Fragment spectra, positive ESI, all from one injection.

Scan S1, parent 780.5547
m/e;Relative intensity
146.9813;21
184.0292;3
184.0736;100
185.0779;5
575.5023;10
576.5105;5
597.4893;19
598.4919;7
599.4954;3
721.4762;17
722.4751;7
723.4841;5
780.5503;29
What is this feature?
Ion formula probably C42H80NNaO8P+. Likely class: Glycerophospholipids. tR 715 s.
Peak formulas, by exact mass: 146.9813 C2H5NaO4P+; 597.4893 C39H65O4+; 721.4762 C39H71NaO8P+ (loss of C3H9N); 722.4751 C38H70NNaO8P+ (loss of C4H10); 780.5503 precursor

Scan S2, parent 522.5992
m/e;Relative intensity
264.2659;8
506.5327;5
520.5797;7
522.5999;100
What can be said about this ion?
Reads as inorganic or metal-containing ion. tR 685 s.

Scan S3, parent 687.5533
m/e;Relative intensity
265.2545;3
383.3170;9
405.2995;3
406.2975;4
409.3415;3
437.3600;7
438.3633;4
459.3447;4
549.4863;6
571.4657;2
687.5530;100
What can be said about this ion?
Ion formula probably C41H76NaO6+. A better scan would help confirm this. tR 743 s.
Peak formulas, by exact mass: 405.2995 C25H41O4+; 409.3415 C27H46NaO+; 459.3447 C27H48NaO4+; 571.4657 C35H64NaO4+; 687.5530 precursor

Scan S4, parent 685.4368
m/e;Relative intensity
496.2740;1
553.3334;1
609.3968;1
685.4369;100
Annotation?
Ion formula probably C42H63NaO4P+. Another ion of the same compound would help confirm this. tR 708 s.

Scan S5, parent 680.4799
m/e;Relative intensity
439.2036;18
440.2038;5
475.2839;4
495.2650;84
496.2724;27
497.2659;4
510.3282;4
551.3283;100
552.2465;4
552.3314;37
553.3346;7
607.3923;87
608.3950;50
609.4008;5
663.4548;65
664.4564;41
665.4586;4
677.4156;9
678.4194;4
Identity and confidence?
[M+NH4]+ of C42H63O4P, probably Tris(2,4-di-tert-butylphenyl)phosphate, CC(C)(C)c1ccc(OP(=O)(Oc2ccc(C(C)(C)C)cc2C(C)(C)C)Oc2ccc(C(C)(C)C)cc2C(C)(C)C)c(C(C)(C)C)c1. Likely class: Organic phosphoric acids and derivatives. tR 710 s.
Possible structures for C42H63O4P [M+NH4]+ (probability): Tris(2,4-di-tert-butylphenyl)phosphate, CC(C)(C)c1ccc(OP(=O)(Oc2ccc(C(C)(C)C)cc2C(C)(C)C)Oc2ccc(C(C)(C)C)cc2C(C)(C)C)c(C(C)(C)C)c1, p=80%; something else, p=20%
Peak formulas, by exact mass: 439.2036 C26H32O4P+; 495.2650 C30H40O4P+; 496.2724 C30H41O4P+•; 551.3283 C34H48O4P+; 607.3923 C38H56O4P+ (loss of C4H11N); 608.3950 C38H57O4P+•; 663.4548 C42H64O4P+ (loss of NH3); 664.4564 C42H65O4P+•

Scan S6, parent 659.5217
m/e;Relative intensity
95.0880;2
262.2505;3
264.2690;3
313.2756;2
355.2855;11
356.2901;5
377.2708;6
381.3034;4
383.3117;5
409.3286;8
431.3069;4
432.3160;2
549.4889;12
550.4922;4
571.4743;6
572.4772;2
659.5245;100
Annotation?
Composition C39H72NaO6+; not identified further. A better scan would help confirm this. tR 664 s.

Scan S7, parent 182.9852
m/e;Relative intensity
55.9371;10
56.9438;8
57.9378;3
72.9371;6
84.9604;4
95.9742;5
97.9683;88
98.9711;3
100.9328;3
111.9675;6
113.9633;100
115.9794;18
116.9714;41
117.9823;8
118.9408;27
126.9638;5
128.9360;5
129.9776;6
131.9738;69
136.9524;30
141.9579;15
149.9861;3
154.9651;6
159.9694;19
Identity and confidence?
Reads as inorganic or metal-containing ion. tR 800 s.

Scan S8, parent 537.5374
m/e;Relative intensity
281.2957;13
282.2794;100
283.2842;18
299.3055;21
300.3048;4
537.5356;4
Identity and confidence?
[M+H]+ of C34H68N2O2; a weak lead is N-[2-(hexadecanoylamino)ethyl]hexadecanamide, CCCCCCCCCCCCCCCC(=O)NCCNC(=O)CCCCCCCCCCCCCCC or something close to it. tR 719 s.
Possible structures for C34H68N2O2 [M+H]+ (probability): N-[2-(hexadecanoylamino)ethyl]hexadecanamide, CCCCCCCCCCCCCCCC(=O)NCCNC(=O)CCCCCCCCCCCCCCC, p=68%; something else, p=32%
Peak formulas, by exact mass: 281.2957 C18H37N2+; 282.2794 C18H36NO+; 299.3055 C18H39N2O+; 537.5356 precursor

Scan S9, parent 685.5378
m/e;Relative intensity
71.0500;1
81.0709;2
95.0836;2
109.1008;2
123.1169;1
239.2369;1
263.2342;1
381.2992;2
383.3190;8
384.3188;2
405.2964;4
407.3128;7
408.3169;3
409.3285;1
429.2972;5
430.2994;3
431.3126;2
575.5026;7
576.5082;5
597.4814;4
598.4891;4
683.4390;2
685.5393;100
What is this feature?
Composition C41H74NaO6+; not identified further. tR 661 s.
Peak formulas, by exact mass: 109.1008 C8H13+; 123.1169 C9H15+; 239.2369 C16H31O+; 263.2342 C16H32NaO+; 381.2992 C23H41O4+; 405.2964 C23H42NaO4+; 429.2972 C25H42NaO4+; 597.4814 C37H66NaO4+ (loss of C4H8O2); 598.4891 C37H67NaO4+•; 685.5393 precursor

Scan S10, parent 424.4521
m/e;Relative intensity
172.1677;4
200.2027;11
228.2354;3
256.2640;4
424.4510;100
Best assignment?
Composition C28H58NO+; not identified further. A better scan would help confirm this. tR 686 s.

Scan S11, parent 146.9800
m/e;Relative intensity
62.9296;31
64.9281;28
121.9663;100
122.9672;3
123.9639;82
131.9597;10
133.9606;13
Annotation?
Reads as inorganic or metal-containing ion. tR 788 s.

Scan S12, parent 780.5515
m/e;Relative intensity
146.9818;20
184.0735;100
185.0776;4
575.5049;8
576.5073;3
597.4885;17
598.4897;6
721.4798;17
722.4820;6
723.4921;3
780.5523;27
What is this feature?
Ion formula probably C42H80NNaO8P+. tR 787 s.
Peak formulas, by exact mass: 146.9818 C2H5NaO4P+; 597.4885 C39H65O4+; 721.4798 C39H71NaO8P+ (loss of C3H9N); 780.5523 precursor

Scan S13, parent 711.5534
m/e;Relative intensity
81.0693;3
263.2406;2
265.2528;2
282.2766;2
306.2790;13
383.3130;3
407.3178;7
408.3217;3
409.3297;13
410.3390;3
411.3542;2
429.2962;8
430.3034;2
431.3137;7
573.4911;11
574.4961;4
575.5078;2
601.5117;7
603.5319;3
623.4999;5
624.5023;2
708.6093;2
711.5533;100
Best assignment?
Ion formula probably C43H76NaO6+. Likely class: Glycerolipids. A better scan would help confirm this. tR 666 s.
Peak formulas, by exact mass: 81.0693 C6H9+; 265.2528 C18H33O+; 429.2962 C25H42NaO4+; 430.3034 C25H43NaO4+•; 601.5117 C37H70NaO4+; 711.5533 precursor

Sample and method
Source given for the study: food metagenome
Instrument: maXis
Preparation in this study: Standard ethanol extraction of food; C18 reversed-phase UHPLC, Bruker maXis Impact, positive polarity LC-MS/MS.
Sample: extract: ethanol; method: C18 RP-UHPLC, positive polarity, maXis Impact; material: food
Title: GFOP - Food - Plate9 complex
Keywords: Global FoodOmics, GFOP, food, complex, metabolome, microbiome
Accession: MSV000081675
